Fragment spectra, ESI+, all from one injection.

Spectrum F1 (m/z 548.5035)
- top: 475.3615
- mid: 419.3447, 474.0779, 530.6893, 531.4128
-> Composition C35H66NO3+; not identified further. This scan alone may not settle the call. Some main peaks are unassigned, so the spectrum may be mixed. Eluted at 1409 s.

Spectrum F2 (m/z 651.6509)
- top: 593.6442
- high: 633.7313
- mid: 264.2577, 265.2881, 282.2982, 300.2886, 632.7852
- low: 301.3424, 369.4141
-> Reads as inorganic or metal-containing ion. This scan alone may not settle the call. Confidence 0.78. Eluted at 1437 s.

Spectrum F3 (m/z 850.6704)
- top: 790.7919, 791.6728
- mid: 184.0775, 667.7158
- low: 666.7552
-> Best ion formula, uncertain: C50H93NO7P+. This scan alone may not settle the call. Eluted at 1430 s.

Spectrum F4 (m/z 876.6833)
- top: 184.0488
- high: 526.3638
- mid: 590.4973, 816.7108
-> Best ion formula, uncertain: C52H95NO7P+. This scan alone may not settle the call. Confidence 0.80. Eluted at 1423 s.

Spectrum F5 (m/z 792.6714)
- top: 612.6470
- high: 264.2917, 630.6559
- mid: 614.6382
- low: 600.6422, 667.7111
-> Probably HexCer 42:2;O2, C48H91NO8, as [M+H-H2O]+. This scan alone may not settle the call. Confidence 0.75. Eluted at 1408 s.
Peaks: m/z 630.6559 C43H84NO+ | m/z 612.6470 C43H82N+

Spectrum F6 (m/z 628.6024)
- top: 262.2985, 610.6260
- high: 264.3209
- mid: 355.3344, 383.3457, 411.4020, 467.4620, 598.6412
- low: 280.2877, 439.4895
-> Composition C42H78NO2+; not identified further. This scan alone may not settle the call. Some main peaks are unassigned, so the spectrum may be mixed. Eluted at 1418 s.

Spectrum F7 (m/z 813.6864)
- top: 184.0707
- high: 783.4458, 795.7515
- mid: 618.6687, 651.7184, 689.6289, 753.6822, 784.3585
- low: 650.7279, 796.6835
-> Best ion formula, uncertain: C47H94N2O6P+. Eluted at 1428 s.

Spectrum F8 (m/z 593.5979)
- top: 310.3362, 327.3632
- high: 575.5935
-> Best ion formula, uncertain: C38H77N2O2+. Confidence 0.84. Eluted at 1434 s.
Ranked candidates for C38H76N2O2 [M+H]+: CCCCCCCCCCCCCCCCCC(=O)NCCNC(=O)CCCCCCCCCCCCCCCCC 0.30 | other 0.70
Peaks: m/z 327.3632 C22H47O+

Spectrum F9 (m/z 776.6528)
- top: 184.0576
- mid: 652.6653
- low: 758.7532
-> Best ion formula, uncertain: C44H91NO7P+. This scan alone may not settle the call. Eluted at 1429 s.

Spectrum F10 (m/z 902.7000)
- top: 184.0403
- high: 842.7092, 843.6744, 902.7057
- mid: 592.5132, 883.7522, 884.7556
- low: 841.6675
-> Probably PC O-46:7, C54H96NO7P, as [M+H]+. This scan alone may not settle the call. Confidence 0.75. Eluted at 1417 s.
Peaks: m/z 902.7057 C54H97NO7P+ precursor | m/z 184.0403 C11H6NO2+

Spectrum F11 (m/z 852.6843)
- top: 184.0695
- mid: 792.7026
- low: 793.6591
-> Best ion formula, uncertain: C50H95NO7P+. Eluted at 1436 s.

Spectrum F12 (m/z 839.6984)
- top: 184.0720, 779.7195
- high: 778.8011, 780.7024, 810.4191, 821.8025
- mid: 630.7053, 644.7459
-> Best ion formula, uncertain: C49H96N2O6P+. This scan alone may not settle the call. Eluted at 1405 s.

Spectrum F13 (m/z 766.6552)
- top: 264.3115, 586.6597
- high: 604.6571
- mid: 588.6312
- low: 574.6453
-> Best ion formula, uncertain: C46H88NO7+. This scan alone may not settle the call. Eluted at 1411 s.

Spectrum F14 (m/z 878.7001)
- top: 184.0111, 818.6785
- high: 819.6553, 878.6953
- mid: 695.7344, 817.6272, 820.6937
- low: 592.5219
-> Best ion formula, uncertain: C52H97NO7P+. This scan alone may not settle the call. Eluted at 1442 s.

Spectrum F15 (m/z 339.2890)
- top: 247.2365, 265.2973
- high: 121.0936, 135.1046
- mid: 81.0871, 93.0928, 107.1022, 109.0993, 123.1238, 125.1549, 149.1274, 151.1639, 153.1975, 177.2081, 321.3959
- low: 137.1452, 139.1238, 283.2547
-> Composition C21H39O3+; not identified further. This scan alone may not settle the call. Some main peaks are unassigned, so the spectrum may be mixed. Eluted at 1403 s.

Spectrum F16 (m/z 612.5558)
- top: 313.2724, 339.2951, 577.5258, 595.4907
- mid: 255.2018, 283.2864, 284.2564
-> Composition C37H74NO5+; not identified further. Eluted at 1400 s.

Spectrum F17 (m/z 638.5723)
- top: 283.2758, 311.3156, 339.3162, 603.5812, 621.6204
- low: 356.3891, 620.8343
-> Best ion formula, uncertain: C39H76NO5+. This scan alone may not settle the call. Eluted at 1402 s.

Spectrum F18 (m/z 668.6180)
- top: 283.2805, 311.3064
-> Best ion formula, uncertain: C41H82NO5+. Some main peaks are unassigned, so the spectrum may be mixed. Eluted at 1405 s.

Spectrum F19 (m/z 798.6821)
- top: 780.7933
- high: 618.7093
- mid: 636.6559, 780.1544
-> Composition C47H92NO8+; not identified further. This scan alone may not settle the call. Some main peaks are unassigned, so the spectrum may be mixed. Eluted at 1440 s.

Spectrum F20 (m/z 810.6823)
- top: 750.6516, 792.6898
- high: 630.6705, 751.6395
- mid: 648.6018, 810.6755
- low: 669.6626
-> Composition C48H92NO8+; not identified further. This scan alone may not settle the call. Some main peaks are unassigned, so the spectrum may be mixed. Eluted at 1411 s.

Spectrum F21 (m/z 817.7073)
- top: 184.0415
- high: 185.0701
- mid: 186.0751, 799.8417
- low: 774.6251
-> Best ion formula, uncertain: C47H96N2O6P+. What was isolated is the M+2 isotope of that ion. Eluted at 1414 s.

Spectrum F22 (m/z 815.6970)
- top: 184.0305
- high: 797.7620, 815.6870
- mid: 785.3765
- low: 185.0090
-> Best ion formula, uncertain: C47H96N2O6P+. This scan alone may not settle the call. Confidence 0.70. Eluted at 1429 s.

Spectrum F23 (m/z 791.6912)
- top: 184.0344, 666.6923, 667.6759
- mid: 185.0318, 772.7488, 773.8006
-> Best ion formula, uncertain: C45H94N2O6P+. What was isolated is the M+2 isotope of that ion. Confidence 0.58. Eluted at 1418 s.

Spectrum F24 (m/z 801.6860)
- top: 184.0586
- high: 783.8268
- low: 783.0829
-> Best ion formula, uncertain: C46H94N2O6P+. This scan alone may not settle the call. Some main peaks are unassigned, so the spectrum may be mixed. Eluted at 1446 s.

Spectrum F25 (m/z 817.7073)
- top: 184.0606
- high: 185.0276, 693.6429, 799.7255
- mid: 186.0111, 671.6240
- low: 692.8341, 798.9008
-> Best ion formula, uncertain: C47H96N2O6P+. What was isolated is the M+2 isotope of that ion. Eluted at 1442 s.

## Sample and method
Mass spectrometer: LTQ Velos ETD
Study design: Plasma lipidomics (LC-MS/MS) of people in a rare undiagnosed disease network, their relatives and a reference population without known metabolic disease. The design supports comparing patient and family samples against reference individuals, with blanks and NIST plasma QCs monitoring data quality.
Sample: run type: pooled QC; method: LC-MS/MS lipidomics positive mode
Dataset: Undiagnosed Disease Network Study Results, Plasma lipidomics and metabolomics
